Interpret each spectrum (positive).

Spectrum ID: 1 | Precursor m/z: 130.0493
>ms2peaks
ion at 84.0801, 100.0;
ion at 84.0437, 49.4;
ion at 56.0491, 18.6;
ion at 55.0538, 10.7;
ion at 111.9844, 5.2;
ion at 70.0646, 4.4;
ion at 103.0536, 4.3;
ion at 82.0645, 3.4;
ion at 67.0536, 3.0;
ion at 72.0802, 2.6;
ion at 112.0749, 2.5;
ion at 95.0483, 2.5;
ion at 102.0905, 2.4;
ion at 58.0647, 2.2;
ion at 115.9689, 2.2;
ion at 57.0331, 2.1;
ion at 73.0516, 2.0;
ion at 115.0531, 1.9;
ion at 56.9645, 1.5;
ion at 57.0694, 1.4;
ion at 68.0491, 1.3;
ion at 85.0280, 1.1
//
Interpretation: Likely formula C5H7NO3 ([M+H]+, ion C5H8NO3+). tR 21.7 min.

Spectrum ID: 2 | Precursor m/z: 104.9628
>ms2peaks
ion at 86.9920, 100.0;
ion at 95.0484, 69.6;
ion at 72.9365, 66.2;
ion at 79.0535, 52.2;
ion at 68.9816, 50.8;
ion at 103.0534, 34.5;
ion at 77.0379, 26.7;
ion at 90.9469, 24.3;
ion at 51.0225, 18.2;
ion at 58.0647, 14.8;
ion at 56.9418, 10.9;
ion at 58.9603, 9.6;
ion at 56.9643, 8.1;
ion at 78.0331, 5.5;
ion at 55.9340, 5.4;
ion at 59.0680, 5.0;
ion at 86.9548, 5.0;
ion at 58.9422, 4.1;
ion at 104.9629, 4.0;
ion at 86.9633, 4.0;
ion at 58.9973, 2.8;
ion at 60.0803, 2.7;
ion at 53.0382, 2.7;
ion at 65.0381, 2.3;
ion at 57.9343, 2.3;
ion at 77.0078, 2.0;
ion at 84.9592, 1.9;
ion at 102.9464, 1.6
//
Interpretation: Neutral losses: CH4O to 72.9365. tR 21.7 min.

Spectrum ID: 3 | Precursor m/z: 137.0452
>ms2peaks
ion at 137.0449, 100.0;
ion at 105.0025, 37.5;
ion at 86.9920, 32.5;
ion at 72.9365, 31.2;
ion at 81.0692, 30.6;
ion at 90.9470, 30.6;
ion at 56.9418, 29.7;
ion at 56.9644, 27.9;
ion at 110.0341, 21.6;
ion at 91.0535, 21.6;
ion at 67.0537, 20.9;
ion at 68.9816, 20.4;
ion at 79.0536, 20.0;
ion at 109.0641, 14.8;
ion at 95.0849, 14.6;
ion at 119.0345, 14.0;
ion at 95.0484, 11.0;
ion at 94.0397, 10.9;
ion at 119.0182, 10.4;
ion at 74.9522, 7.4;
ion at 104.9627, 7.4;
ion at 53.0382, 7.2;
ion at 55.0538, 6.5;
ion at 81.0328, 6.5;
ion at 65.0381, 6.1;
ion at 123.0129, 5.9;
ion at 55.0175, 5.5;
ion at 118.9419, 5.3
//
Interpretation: Likely formula C5H4N4O ([M+H]+, ion C5H5N4O+). Much of the strong signal is not assigned to this ion. tR 21.7 min.

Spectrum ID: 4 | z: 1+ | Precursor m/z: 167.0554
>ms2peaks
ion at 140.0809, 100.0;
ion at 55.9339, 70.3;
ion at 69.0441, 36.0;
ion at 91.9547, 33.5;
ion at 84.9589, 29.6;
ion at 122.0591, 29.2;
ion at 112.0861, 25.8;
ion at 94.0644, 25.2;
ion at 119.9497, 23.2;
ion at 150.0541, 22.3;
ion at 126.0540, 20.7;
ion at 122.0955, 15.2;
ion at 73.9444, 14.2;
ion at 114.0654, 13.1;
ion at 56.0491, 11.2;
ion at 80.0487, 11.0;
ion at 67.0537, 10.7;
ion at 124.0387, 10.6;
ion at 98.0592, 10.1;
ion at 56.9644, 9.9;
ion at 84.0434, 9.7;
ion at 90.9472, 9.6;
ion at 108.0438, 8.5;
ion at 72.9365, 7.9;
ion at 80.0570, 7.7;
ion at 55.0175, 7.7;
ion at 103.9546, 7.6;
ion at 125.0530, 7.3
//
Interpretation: Ion formula probably C6H7N4O2+. May be an in-source fragment. Much of the strong signal is not assigned to this ion. tR 21.7 min.

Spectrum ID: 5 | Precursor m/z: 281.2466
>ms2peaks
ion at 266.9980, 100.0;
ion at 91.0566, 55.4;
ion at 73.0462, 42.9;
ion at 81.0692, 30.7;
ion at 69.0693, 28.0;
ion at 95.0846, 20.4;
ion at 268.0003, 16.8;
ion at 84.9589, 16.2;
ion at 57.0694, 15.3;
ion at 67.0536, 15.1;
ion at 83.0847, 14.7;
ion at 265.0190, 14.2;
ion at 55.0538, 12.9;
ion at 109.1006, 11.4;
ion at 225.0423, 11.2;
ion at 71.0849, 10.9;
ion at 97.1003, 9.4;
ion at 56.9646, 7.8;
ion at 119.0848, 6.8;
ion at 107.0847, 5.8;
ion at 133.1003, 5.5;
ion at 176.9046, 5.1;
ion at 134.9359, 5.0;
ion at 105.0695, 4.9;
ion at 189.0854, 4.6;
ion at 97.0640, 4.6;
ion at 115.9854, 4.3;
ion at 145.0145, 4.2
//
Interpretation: The ion is C18H33O2+. Much of the strong signal is not assigned to this ion. tR 21.7 min.

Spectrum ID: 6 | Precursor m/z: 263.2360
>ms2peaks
ion at 95.0848, 100.0 [C7H11+];
ion at 81.0692, 97.1 [C6H9+];
ion at 67.0537, 89.4 [C5H7+];
ion at 109.1003, 52.4 [C8H13+];
ion at 263.2362, 39.2 [C18H31O+ (precursor)];
ion at 93.0692, 33.0 [C7H9+];
ion at 121.1003, 30.3 [C9H13+];
ion at 133.1004, 30.2 [C10H13+];
ion at 91.0534, 28.4 [C7H7+];
ion at 245.2250, 26.6 [C18H29+ (loss of H2O)];
ion at 55.0538, 26.5 [C4H7+];
ion at 79.0537, 24.8 [C6H7+];
ion at 57.0694, 24.5 [C4H9+];
ion at 69.0693, 24.0 [C5H9+];
ion at 105.0691, 21.3 [C8H9+];
ion at 147.1161, 20.3 [C11H15+];
ion at 119.0848, 19.3 [C9H11+];
ion at 123.1159, 18.5 [C9H15+];
ion at 135.1160, 17.5 [C10H15+];
ion at 83.0847, 17.3 [C6H11+];
ion at 149.1315, 16.4 [C11H17+];
ion at 107.0848, 16.3 [C8H11+];
ion at 84.9590, 15.8;
ion at 161.1315, 13.1 [C12H17+];
ion at 71.0850, 12.9 [C5H11+];
ion at 163.1473, 10.2 [C12H19+];
ion at 175.1465, 9.9 [C13H19+ (loss of C5H12O)];
ion at 57.0331, 8.5 [C3H5O+]
//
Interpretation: The ion is C18H31O+. Estimated probability 1.00. tR 21.7 min.

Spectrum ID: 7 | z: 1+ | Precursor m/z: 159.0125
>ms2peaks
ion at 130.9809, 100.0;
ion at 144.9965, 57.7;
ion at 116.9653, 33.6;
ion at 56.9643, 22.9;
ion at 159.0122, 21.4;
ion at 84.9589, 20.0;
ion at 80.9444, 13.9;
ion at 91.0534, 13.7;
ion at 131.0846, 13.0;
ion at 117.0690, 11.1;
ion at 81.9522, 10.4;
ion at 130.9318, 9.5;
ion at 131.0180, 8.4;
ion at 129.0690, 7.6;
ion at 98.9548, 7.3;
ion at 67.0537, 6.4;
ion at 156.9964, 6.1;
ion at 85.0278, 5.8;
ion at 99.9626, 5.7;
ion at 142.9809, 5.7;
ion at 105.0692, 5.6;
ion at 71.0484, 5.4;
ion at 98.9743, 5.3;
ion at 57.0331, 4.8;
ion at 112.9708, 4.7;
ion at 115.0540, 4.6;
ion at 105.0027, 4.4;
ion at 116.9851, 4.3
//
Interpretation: Neutral losses: C2H4 to 130.9809, C3H6 to 116.9653. Low-mass fragments fit 67.0537 C5H7+. tR 21.7 min.

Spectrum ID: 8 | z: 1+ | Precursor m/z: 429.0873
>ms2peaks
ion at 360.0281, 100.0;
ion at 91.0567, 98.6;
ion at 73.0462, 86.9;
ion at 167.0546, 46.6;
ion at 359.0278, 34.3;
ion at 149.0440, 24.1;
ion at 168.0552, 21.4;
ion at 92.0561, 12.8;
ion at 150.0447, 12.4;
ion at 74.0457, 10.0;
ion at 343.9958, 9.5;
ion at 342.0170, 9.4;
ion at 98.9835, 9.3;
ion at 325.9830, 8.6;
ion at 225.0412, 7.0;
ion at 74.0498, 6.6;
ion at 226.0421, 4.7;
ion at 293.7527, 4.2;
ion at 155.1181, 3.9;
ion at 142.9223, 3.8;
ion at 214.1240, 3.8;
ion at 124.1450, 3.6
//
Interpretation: Likely siloxane background ion. A better scan would help confirm this. Estimated probability 0.93. tR 21.7 min.

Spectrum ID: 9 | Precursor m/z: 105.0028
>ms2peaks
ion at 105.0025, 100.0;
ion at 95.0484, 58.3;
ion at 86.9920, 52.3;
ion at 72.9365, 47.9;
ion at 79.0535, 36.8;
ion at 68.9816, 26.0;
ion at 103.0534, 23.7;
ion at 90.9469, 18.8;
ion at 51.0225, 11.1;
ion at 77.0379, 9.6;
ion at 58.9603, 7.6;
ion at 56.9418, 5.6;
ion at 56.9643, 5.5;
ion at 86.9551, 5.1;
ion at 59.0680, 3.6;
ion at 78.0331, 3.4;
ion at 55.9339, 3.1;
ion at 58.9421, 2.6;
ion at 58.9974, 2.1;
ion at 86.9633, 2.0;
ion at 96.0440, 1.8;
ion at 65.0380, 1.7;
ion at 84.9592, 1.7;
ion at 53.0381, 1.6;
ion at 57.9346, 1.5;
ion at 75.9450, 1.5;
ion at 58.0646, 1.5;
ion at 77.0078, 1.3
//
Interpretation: Neutral losses: H2O to 86.9920, 2 H2O to 68.9816, C2H6O to 58.9603. tR 21.7 min.

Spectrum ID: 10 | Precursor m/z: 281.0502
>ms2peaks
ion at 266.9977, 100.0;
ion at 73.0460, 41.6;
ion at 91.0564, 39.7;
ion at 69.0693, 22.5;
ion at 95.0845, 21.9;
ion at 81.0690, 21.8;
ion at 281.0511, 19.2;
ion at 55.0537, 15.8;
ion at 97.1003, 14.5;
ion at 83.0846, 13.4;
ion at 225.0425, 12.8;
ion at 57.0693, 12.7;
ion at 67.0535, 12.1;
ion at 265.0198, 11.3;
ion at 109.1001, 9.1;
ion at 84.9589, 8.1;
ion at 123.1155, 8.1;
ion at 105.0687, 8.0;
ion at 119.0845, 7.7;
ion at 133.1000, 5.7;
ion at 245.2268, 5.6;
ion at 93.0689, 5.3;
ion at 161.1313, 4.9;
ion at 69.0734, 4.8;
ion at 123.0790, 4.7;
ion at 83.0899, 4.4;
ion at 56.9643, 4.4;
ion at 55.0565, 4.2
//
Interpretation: Likely siloxane background ion. Estimated probability 0.95. tR 21.7 min.

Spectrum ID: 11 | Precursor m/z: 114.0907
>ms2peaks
ion at 114.0905, 100.0 [C6H12NO+ (precursor)];
ion at 68.0489, 95.8 [C4H6N+ (loss of C2H6O)];
ion at 71.0315, 49.2;
ion at 97.0106, 41.4;
ion at 86.0706, 39.5;
ion at 86.0593, 27.5 [C4H8NO+ (loss of C2H4)];
ion at 70.0281, 26.1 [C3H4NO+ (loss of C3H8)];
ion at 72.0437, 24.3 [C3H6NO+ (loss of C3H6)];
ion at 70.0646, 19.9 [C4H8N+ (loss of C2H4O)];
ion at 69.0693, 17.7 [C5H9+ (loss of CH3NO)];
ion at 55.0174, 15.3 [C3H3O+ (loss of C3H9N)];
ion at 96.0437, 13.7;
ion at 58.0646, 12.1 [C3H8N+ (loss of C3H4O)];
ion at 55.0538, 11.2 [C4H7+ (loss of C2H5NO)];
ion at 96.0800, 10.8 [C6H10N+ (loss of H2O)];
ion at 58.0282, 10.1 [C2H4NO+ (loss of C4H8)];
ion at 69.0329, 10.1 [C4H5O+ (loss of C2H7N)];
ion at 79.0535, 8.0 [C6H7+ (loss of H2O + NH3)];
ion at 96.0071, 7.6;
ion at 96.0266, 7.3;
ion at 56.0492, 7.3 [C3H6N+ (loss of C3H6O)];
ion at 54.0335, 5.8 [C3H4N+ (loss of C3H8O)];
ion at 84.0802, 5.7 [C5H10N+ (loss of CH2O)];
ion at 72.0803, 5.5 [C4H10N+ (loss of C2H2O)];
ion at 58.9945, 4.1;
ion at 104.0815, 3.9;
ion at 86.0958, 3.6;
ion at 67.0535, 3.6
//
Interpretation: Likely formula C6H11NO ([M+H]+, ion C6H12NO+). Estimated probability 0.71. tR 21.7 min.
Candidates for C6H11NO [M+H]+, with the chance of each: Caprolactam, OC1=NCCCCC1 (32%) | 2-imino-4-methylpentanal, CC(C)CC(=N)C=O (5%) | 2-iminohexanal, CCCCC(=N)C=O (5%) | other (58%)

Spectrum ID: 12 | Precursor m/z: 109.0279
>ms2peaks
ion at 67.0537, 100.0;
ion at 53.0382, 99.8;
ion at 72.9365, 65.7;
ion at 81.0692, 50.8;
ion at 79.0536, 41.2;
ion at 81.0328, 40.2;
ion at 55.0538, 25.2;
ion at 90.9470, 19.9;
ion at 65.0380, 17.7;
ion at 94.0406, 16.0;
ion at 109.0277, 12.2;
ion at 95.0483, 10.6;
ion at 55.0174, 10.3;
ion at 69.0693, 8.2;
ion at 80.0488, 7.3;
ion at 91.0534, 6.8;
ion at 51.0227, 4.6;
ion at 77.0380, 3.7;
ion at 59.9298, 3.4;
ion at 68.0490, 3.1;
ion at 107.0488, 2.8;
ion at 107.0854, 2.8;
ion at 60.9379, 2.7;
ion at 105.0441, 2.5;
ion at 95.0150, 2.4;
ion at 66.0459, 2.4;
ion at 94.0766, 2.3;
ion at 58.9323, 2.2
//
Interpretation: Ion formula probably C6H5O2+. Much of the strong signal is not assigned to this ion. tR 21.7 min.

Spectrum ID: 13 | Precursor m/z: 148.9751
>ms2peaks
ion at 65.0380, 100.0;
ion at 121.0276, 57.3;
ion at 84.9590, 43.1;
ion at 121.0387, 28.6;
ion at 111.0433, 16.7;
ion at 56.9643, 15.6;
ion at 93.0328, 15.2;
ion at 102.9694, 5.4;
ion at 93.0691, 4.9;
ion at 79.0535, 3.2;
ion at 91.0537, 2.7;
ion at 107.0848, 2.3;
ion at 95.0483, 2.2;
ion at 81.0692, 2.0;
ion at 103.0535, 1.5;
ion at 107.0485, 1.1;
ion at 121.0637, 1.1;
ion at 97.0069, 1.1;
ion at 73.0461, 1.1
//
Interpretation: Neutral losses: CH2O2 + H2O to 84.9590. tR 21.7 min.

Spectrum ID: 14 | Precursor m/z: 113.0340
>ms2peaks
ion at 70.0282, 100.0 [C3H4NO+ (loss of HNCO)];
ion at 113.0337, 76.8 [C4H5N2O2+ (precursor)];
ion at 96.0073, 61.2 [C4H2NO2+ (loss of NH3)];
ion at 95.0232, 7.8 [C4H3N2O+ (loss of H2O)];
ion at 68.0125, 5.6 [C3H2NO+ (loss of CH3NO)];
ion at 67.0537, 3.4;
ion at 56.9643, 2.9;
ion at 53.0018, 2.6;
ion at 62.9286, 2.5;
ion at 95.0121, 1.4;
ion at 67.0173, 1.4;
ion at 57.0331, 1.3;
ion at 71.0486, 1.3;
ion at 97.0068, 1.2;
ion at 69.0442, 1.1;
ion at 55.0174, 1.1
//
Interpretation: Likely Uracil, O=c1cc[nH]c(=O)[nH]1 or a close isomer (C4H4N2O2, [M+H]+). Class: Diazines. Estimated probability 0.82. tR 21.7 min.
Candidates for C4H4N2O2 [M+H]+, with the chance of each: Uracil, O=c1cc[nH]c(=O)[nH]1 (41%) | other (59%)

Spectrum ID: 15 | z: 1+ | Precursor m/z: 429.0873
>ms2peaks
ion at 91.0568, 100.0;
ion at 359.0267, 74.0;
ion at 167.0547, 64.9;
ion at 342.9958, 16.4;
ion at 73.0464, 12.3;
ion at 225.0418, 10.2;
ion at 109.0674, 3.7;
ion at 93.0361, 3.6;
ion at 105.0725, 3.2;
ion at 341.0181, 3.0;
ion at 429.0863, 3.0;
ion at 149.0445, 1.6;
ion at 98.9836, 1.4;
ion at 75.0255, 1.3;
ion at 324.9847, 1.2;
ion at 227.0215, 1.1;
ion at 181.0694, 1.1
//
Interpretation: Likely siloxane background ion. Estimated probability 0.95. tR 21.7 min.

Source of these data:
Organism or sample type: Homo sapiens
Acquired on: Orbitrap Fusion Lumos
Group: suite 1 material C
Method: C18 HSS T3, positive mode
Material: plasma (NIST RM 8231 suite)
Extract: cold ethanol protein precipitation
Data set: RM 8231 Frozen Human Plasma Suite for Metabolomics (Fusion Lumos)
